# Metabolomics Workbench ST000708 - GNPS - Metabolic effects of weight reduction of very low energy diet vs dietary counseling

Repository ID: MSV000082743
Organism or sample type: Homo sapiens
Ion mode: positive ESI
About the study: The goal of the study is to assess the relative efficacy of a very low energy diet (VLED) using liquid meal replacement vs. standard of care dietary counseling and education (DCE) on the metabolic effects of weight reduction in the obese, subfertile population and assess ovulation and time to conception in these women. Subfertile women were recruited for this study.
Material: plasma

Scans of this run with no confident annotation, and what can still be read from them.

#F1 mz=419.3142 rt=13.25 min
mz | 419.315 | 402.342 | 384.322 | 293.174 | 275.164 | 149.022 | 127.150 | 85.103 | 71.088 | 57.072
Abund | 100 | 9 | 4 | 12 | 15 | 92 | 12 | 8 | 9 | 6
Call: Tentative formulas, best first: C26H43O4+ (score 0.28, explains 36%). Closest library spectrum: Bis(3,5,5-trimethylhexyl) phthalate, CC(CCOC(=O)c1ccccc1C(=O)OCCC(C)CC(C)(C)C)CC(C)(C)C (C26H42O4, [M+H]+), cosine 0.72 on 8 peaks; too weak to name it.

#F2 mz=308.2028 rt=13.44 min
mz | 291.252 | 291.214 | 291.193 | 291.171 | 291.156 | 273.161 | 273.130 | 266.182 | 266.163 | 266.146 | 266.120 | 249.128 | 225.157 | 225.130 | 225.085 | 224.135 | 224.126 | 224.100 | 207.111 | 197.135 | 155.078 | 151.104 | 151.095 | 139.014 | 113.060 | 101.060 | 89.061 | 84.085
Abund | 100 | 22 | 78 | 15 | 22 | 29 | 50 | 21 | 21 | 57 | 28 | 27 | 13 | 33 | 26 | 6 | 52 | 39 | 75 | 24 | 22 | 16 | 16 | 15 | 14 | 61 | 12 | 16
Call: Fragments with one fitting formula: 101.060 C5H9O2+.

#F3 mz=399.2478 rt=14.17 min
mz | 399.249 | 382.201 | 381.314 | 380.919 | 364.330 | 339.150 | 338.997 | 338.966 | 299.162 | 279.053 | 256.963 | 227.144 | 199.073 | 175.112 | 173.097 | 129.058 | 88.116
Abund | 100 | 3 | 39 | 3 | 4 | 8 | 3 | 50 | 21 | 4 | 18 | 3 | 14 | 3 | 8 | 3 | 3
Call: Best ion formula, uncertain: C18H40O7P+. A better scan would help confirm this.

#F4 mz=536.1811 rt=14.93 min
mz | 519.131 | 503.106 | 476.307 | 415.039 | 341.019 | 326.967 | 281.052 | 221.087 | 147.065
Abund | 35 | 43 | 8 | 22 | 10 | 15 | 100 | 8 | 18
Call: Likely siloxane background ion.

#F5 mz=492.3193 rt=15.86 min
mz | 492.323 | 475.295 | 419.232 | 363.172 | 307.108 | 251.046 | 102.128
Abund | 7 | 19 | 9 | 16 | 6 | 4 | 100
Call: Neutral losses: NH3 to 475.295. Fragments with one fitting formula: 102.128 C6H16N+.

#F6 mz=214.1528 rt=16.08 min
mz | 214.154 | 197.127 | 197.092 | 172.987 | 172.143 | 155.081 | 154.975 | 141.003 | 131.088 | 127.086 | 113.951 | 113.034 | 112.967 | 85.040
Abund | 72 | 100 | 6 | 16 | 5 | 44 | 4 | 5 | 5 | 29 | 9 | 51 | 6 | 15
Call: Best ion formula, uncertain: C10H20N3O2+.
Peak formulas, by exact mass: 85.040 C3H5N2O+; 113.034 C4H5N2O2+; 127.086 C6H11N2O+ (C4H9NO lost); 155.081 C7H11N2O2+ (C3H9N lost); 197.127 C10H17N2O2+ (NH3 lost); 214.154 C10H20N3O2+ (precursor)

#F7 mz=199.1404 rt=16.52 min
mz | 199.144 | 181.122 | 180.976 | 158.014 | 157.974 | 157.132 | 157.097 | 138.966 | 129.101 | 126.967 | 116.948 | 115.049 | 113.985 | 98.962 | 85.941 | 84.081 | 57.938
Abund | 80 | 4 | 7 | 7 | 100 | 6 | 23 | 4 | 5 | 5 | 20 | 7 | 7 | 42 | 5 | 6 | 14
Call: Unassigned.

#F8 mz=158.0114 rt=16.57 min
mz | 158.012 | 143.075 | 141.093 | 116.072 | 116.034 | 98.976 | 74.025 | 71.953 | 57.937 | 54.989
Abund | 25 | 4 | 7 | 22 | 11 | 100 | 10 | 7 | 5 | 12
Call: Reads as calcium adduct ion (CaC2H6N4O2+).
